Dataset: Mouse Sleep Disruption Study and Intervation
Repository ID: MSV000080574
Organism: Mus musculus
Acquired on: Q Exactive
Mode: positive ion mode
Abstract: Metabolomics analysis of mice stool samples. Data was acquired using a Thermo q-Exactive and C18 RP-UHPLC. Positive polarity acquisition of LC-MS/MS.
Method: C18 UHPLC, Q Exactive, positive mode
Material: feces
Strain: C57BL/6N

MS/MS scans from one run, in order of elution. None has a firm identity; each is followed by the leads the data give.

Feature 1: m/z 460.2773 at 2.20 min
86.0965;100 C5H12N+, 72.0810;33 C4H10N+, 201.1231;19 C9H17N2O3+, 229.1183;17 C10H17N2O4+, 231.1701;15 C11H23N2O3+, 70.0654;12 C4H8N+, 216.0980;11 C8H14N3O4+, 143.1179;8 C7H15N2O+, 103.0389;8 C4H7O3+, 173.1283;7 C8H17N2O2+
ID: C20H38N5O7+; most likely C20H37N5O7 as [M+H]+. No structure assigned. A better scan would help confirm this.

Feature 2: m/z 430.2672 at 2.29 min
86.0965;100 C5H12N+, 72.0811;23 C4H10N+, 70.0655;18 C4H8N+, 173.1285;14 C8H17N2O2+, 201.1233;9 C9H17N2O3+, 245.1858;9 C12H25N2O3+, 231.1704;8 C11H23N2O3+, 187.1439;8 C9H19N2O2+, 157.0973;8 C7H13N2O2+, 215.1392;8 C10H19N2O3+
ID: C19H36N5O6+; most likely C19H35N5O6 as [M+H]+. No structure assigned.

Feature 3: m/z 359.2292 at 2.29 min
86.0965;100 C5H12N+, 201.1233;47 C9H17N2O3+, 200.1392;26 C9H18N3O2+, 229.1181;14 C10H17N2O4+, 183.1128;13 C9H15N2O2+, 132.1018;12 C6H14NO2+, 228.1342;10 C10H18N3O3+, 70.0654;7 C4H8N+, 141.1021;6 C7H13N2O+, 143.1178;6 C7H15N2O+
ID: [M+H]+ of C16H30N4O5; a weak lead is Asn-Ile-Leu, CCC(C)C(NC(=O)C(N)CC(N)=O)C(=O)NC(CC(C)C)C(=O)O or something close to it.

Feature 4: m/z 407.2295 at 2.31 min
86.0965;100 C5H12N+, 166.0863;30 C9H12NO2+, 199.1803;28 C11H23N2O+, 120.0808;27 C8H10N+, 196.1444;16 C10H18N3O+, 70.0654;14 C4H8N+, 187.0867;12 C11H11N2O+, 72.0810;12 C4H10N+, 197.1286;12 C10H17N2O2+, 171.1128;11 C8H15N2O2+
ID: [M+H]+ of C20H30N4O5; a weak lead is Gln-Ile-Phe, CCC(C)C(NC(=O)C(N)CCC(N)=O)C(=O)NC(Cc1ccccc1)C(=O)O or something close to it.
Structure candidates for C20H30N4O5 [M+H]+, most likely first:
Gln-Ile-Phe, CCC(C)C(NC(=O)C(N)CCC(N)=O)C(=O)NC(Cc1ccccc1)C(=O)O: 0.26
Gln-Leu-Phe, CC(C)CC(NC(=O)C(N)CCC(N)=O)C(=O)NC(Cc1ccccc1)C(=O)O: 0.08
none of these: 0.66

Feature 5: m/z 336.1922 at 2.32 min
86.0965;100 C5H12N+, 70.0654;31 C4H8N+, 166.0862;24 C9H12NO2+, 120.0807;22 C8H10N+, 112.0869;15 C5H10N3+, 223.1077;15 C11H15N2O3+, 171.1127;13 C8H15N2O2+, 177.1022;12 C10H13N2O+, 87.0998;5, 69.0702;5 C5H9+
ID: [M+H]+ of C17H25N3O4; a weak lead is Ile-Gly-Phe, CCC(C)C(N)C(=O)NCC(=O)NC(Cc1ccccc1)C(=O)O or something close to it. Likely class: Polypeptides.
Structure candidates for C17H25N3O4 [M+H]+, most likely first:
Ile-Gly-Phe, CCC(C)C(N)C(=O)NCC(=O)NC(Cc1ccccc1)C(=O)O: 0.60
Leu-Gly-Phe, CC(C)CC(N)C(=O)NCC(=O)NC(Cc1ccccc1)C(=O)O: 0.15
none of these: 0.25

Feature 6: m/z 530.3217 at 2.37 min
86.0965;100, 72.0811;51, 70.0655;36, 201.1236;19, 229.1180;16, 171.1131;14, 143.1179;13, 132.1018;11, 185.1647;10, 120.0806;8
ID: Candidate ion formulas, none certain: C29H44N3O6+ 0.31. Small ions: 143.1179 C7H15N2O+, 120.0806 C8H10N+, 86.0965 C5H12N+, 72.0811 C4H10N+, 70.0655 C4H8N+. Commonly read as 86.0965 (leucine or isoleucine immonium), 70.0655 (proline immonium), though other structures fit.

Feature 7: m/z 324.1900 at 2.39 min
324.1888;100 precursor, 164.0706;21 C9H10NO2+, 86.0965;16 C5H12N+, 182.0812;16 C9H12NO3+, 126.0914;12 C7H12NO+, 120.0807;10 C8H10N+, 70.0655;9 C4H8N+, 72.0810;6 C4H10N+, 83.0855;4 C6H11+, 124.0757;4 C7H10NO+
ID: Best ion formula, uncertain: C14H27N3NaO4+. A better scan would help confirm this.

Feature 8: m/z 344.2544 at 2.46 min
86.0965;100 C5H12N+, 185.1647;91 C10H21N2O+, 72.0810;56 C4H10N+, 213.1597;36 C11H21N2O2+, 186.1683;11, 231.1704;7 C11H23N2O3+, 87.0997;6, 214.1630;5, 132.1018;4 C6H14NO2+, 120.0806;3
ID: [M+H]+ of C17H33N3O4; a weak lead is Val-Leu-Ile, CCC(C)C(NC(=O)C(CC(C)C)NC(=O)C(N)C(C)C)C(=O)O or something close to it.
Structure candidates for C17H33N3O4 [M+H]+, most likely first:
Val-Ile-Ile, CCC(C)C(NC(=O)C(NC(=O)C(N)C(C)C)C(C)CC)C(=O)O: 0.06
Val-Ile-Leu, CCC(C)C(NC(=O)C(N)C(C)C)C(=O)NC(CC(C)C)C(=O)O: 0.04
Val-Leu-Ile, CCC(C)C(NC(=O)C(CC(C)C)NC(=O)C(N)C(C)C)C(=O)O: 0.03
none of these: 0.87

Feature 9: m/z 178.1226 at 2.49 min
178.1225;100 precursor, 119.0491;45 C8H7O+ (loss of C3H9N), 58.0656;20 C3H8N+, 91.0542;10 C7H7+ (loss of C4H9NO), 145.0284;10, 120.0523;4, 117.0335;3, 128.9508;3, 149.0598;2, 146.0321;2
ID: C11H16NO+; most likely C11H16NO as [M]+. No structure assigned. A better scan would help confirm this.
Structure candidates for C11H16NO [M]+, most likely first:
(3-formylphenyl)methyl-trimethylazanium, C[N+](C)(C)Cc1cccc(C=O)c1: 0.23
trimethyl(phenacyl)azanium, C[N+](C)(C)CC(=O)c1ccccc1: 0.13
(2-formylphenyl)methyl-trimethylazanium, C[N+](C)(C)Cc1ccccc1C=O: 0.08
(4-formylphenyl)methyl-trimethylazanium, C[N+](C)(C)Cc1ccc(C=O)cc1: 0.03
none of these: 0.53

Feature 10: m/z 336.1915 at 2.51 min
143.1179;100 C7H15N2O+, 120.0808;94 C8H10N+, 86.0965;67 C5H12N+, 177.1022;48 C10H13N2O+, 166.0863;34 C9H12NO2+, 171.1127;17 C8H15N2O2+, 205.0973;10 C11H13N2O2+, 144.1216;8, 121.0842;8, 132.1018;7 C6H14NO2+
ID: [M+H]+ of C17H25N3O4; a weak lead is Gly-Leu-Phe, CC(C)CC(NC(=O)CN)C(=O)NC(Cc1ccccc1)C(=O)O or something close to it.
Structure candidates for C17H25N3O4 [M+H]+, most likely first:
Gly-Leu-Phe, CC(C)CC(NC(=O)CN)C(=O)NC(Cc1ccccc1)C(=O)O: 0.29
Gly-Phe-Leu, CC(C)CC(NC(=O)C(Cc1ccccc1)NC(=O)CN)C(=O)O: 0.05
Gly-Phe-Ile, CCC(C)C(NC(=O)C(Cc1ccccc1)NC(=O)CN)C(=O)O: 0.05
Gly-Ile-Phe, CCC(C)C(NC(=O)CN)C(=O)NC(Cc1ccccc1)C(=O)O: 0.05
none of these: 0.56

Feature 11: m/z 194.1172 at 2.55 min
194.1174;100 precursor, 135.0439;47 C8H7O2+ (loss of C3H9N), 177.0545;24, 58.0656;15 C3H8N+, 145.0283;14, 136.0475;6, 89.0597;5, 138.0660;4, 170.9723;3, 59.0496;3 C3H7O+
ID: Best ion formula, uncertain: C11H16NO2+.
Structure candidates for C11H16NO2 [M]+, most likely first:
(4-carboxyphenyl)methyl-trimethylazanium, C[N+](C)(C)Cc1ccc(C(=O)O)cc1: 0.16
none of these: 0.84

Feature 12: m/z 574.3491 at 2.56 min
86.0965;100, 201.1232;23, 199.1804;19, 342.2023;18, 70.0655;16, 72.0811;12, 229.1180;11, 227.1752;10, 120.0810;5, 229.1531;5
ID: Small ions: 86.0965 C5H12N+, 72.0811 C4H10N+, 70.0655 C4H8N+. Commonly read as 86.0965 (leucine or isoleucine immonium), 70.0655 (proline immonium), though other structures fit.

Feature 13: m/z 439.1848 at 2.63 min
86.0964;100 C5H12N+, 72.0810;87 C4H10N+, 70.0654;74 C4H8N+, 439.1851;71 precursor, 201.0544;69 C12H9O3+, 323.0910;53 C19H15O5+, 422.1590;48 C24H24NO6+ (loss of NH3), 120.0805;40 C8H10N+, 256.0603;39 C14H10NO4+, 140.0684;23
ID: C24H27N2O6+; most likely C24H26N2O6 as [M+H]+. No structure assigned. A better scan would help confirm this.

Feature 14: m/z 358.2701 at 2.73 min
86.0965;100 C5H12N+, 199.1804;44 C11H23N2O+, 227.1755;18 C12H23N2O2+, 245.1857;7 C12H25N2O3+, 200.1839;6, 87.0997;5, 132.1018;3, 228.1792;3
ID: C18H36N3O4+; most likely C18H35N3O4 as [M+H]+. No structure assigned.
Structure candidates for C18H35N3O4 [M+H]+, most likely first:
Leu-leu-leu, CC(C)CC(N)C(=O)NC(CC(C)C)C(=O)NC(CC(C)C)C(=O)O: 0.15
Ile-Ile-Ile, CCC(C)C(N)C(=O)NC(C(=O)NC(C(=O)O)C(C)CC)C(C)CC: 0.04
none of these: 0.81

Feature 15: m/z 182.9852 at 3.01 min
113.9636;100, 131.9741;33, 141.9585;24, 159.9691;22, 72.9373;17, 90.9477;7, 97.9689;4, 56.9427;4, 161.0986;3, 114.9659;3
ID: Reads as inorganic or metal-containing ion.

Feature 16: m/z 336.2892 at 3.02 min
336.2890;100 precursor, 91.0542;41 C7H7+, 244.2270;22 C14H30NO2+ (loss of C7H8), 58.0656;13 C3H8N+, 257.1279;8, 70.0654;5 C4H8N+, 285.1223;5, 303.1316;4, 86.0966;4 C5H12N+, 245.2296;4
ID: C21H38NO2+; most likely C21H38NO2 as [M]+. No structure assigned.
Structure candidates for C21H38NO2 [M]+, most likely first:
C[N+](C)(CCCCCCCCCCC(O)CO)Cc1ccccc1 (in silico): 0.17
none of these: 0.83

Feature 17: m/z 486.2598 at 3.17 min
177.0545;100 C10H9O3+, 265.1542;31 C14H21N2O3+, 145.0284;15 C9H5O2+, 178.0580;8, 86.0965;7 C5H12N+, 441.2026;7 C24H29N2O6+ (loss of C2H7N), 70.0654;6 C4H8N+, 266.1579;5, 248.1277;4, 291.1340;4
ID: Best ion formula, uncertain: C26H36N3O6+. This ion alone may not settle the call.

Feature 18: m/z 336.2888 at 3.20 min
336.2891;100 precursor, 91.0542;46 C7H7+, 244.2267;24 C14H30NO2+ (loss of C7H8), 58.0656;15 C3H8N+, 245.2304;4, 92.0575;3, 130.0648;3 C9H8N+, 131.0686;2, 95.0857;2 C7H11+, 81.0700;2 C6H9+
ID: C21H38NO2+; most likely C21H38NO2 as [M]+. No structure assigned.
Structure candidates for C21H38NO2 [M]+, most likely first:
C[N+](C)(CCCCCCCCCCC(O)CO)Cc1ccccc1 (in silico): 0.18
none of these: 0.82

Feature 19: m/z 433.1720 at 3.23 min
433.1731;100 precursor, 86.0963;29 C5H12N+, 70.0655;25 C4H8N+, 72.0810;17 C4H10N+, 291.0964;13, 120.0805;7 C8H10N+, 89.0598;5, 177.0554;5 C10H9O3+, 147.0436;5 C9H7O2+, 133.0850;4
ID: Best ion formula, uncertain: C23H26N2NaO5+. A better scan would help confirm this.

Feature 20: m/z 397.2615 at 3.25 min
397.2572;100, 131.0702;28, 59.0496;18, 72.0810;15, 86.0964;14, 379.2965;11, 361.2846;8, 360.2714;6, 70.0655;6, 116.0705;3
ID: Losses from the precursor: HCl to 361.2846. Small ions: 116.0705 C5H10NO2+, 86.0964 C5H12N+, 72.0810 C4H10N+, 70.0655 C4H8N+, 59.0496 C3H7O+. Commonly read as 86.0964 (leucine or isoleucine immonium), 70.0655 (proline immonium), though other structures fit.

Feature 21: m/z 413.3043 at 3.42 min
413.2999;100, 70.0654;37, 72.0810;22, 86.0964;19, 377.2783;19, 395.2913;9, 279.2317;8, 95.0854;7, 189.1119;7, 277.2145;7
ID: Small ions: 95.0854 C7H11+, 86.0964 C5H12N+, 72.0810 C4H10N+, 70.0654 C4H8N+. Commonly read as 86.0964 (leucine or isoleucine immonium), 70.0654 (proline immonium), though other structures fit.

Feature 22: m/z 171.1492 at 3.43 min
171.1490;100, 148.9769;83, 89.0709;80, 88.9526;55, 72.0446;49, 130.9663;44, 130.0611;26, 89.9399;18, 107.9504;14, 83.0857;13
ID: Ion formula C9H19N2O+; adduct and structure open. Some main peaks are unassigned, so the spectrum may be mixed.

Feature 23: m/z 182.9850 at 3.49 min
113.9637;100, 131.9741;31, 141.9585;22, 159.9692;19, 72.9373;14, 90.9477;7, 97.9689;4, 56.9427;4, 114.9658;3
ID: Reads as inorganic or metal-containing ion.

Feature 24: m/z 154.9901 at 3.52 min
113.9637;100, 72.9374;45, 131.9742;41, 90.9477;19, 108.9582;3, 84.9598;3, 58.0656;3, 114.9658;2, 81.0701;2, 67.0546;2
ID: Reads as inorganic or metal-containing ion.

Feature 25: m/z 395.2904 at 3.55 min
70.0654;100 C4H8N+, 376.2659;54, 359.2692;48 C22H35N2O2+ (loss of 2 H2O), 87.0919;43 C4H11N2+, 72.0811;42 C4H10N+, 358.2577;41, 342.2426;40 C22H32NO2+ (loss of 2 H2O + NH3), 377.2772;34, 377.2296;33, 71.0688;13
ID: Best ion formula, uncertain: C22H39N2O4+.
Structure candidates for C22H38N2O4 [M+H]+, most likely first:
CN(C)CCOC(=O)CC12CC3CC(C1)CC(CC(=O)OCCN(C)C)(C3)C2: 0.14
CCCCCCCCCCCC(=O)N1CCCC1C(=O)N1CCCC1C(=O)O: 0.03
none of these: 0.83

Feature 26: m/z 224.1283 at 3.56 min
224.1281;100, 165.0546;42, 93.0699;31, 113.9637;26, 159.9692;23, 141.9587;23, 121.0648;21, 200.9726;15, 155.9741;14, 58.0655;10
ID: Best ion formula, uncertain: C12H18NO3+.

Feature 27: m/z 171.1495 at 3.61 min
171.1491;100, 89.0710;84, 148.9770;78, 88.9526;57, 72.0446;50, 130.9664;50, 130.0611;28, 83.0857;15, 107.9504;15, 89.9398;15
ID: Ion formula C9H19N2O+; adduct and structure open. Some main peaks are unassigned, so the spectrum may be mixed.

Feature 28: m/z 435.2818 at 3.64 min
435.2824;100 precursor, 269.1467;84 C11H22N2NaO4+, 270.1505;11, 269.1761;3, 137.0591;3, 90.9765;3, 144.0444;2, 229.0552;2, 181.0491;2, 209.0821;2
ID: Best ion formula, uncertain: C22H40N2NaO5+. This ion alone may not settle the call.

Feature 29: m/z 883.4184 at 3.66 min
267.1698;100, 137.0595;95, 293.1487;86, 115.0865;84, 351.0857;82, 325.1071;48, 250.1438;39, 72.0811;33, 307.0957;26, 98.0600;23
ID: Small ions: 115.0865 C5H11N2O+, 98.0600 C5H8NO+, 72.0811 C4H10N+.

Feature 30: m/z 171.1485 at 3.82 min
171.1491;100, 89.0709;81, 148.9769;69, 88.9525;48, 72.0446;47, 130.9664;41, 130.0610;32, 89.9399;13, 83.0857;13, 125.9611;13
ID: C9H19N2O+; most likely C9H18N2O as [M+H]+. No structure assigned.

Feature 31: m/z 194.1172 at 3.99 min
194.1174;100 precursor, 135.0439;46 C8H7O2+ (loss of C3H9N), 152.1069;24 C9H14NO+ (loss of C2H2O), 180.1018;19 C10H14NO2+ (loss of CH2), 58.0656;14 C3H8N+, 177.0547;8, 145.0282;4, 89.0595;4, 136.0477;4, 107.0489;3 C7H7O+ (loss of C4H9NO)
ID: C11H16NO2+; most likely C11H15NO2 as [M+H]+. No structure assigned.

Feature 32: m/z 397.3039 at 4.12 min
397.3036;100 precursor, 70.0654;40 C4H8N+, 379.2939;25 C22H39N2O3+ (loss of H2O), 87.0917;18 C4H11N2+, 361.2856;14 C22H37N2O2+ (loss of 2 H2O), 332.2582;10 C21H34NO2+ (loss of CH7NO2), 69.0701;7 C5H9+, 380.2998;6, 88.0754;5 C4H10NO+, 163.0753;5 C10H11O2+
ID: Best ion formula, uncertain: C22H41N2O4+.

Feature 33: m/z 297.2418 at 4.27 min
232.9280;100, 95.0854;68 C7H11+, 81.0700;62 C6H9+, 280.2627;45, 250.9384;43, 109.1011;38 C8H13+, 67.0546;30 C5H7+, 69.0702;22 C5H9+, 279.2319;22 C18H31O2+ (loss of H2O), 83.0858;21 C6H11+
ID: Ion formula C18H33O3+; adduct and structure open.

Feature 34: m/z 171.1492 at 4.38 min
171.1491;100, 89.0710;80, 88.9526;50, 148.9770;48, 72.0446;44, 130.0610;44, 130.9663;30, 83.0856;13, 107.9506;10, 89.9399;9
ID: C9H19N2O+; most likely C9H18N2O as [M+H]+. No structure assigned.
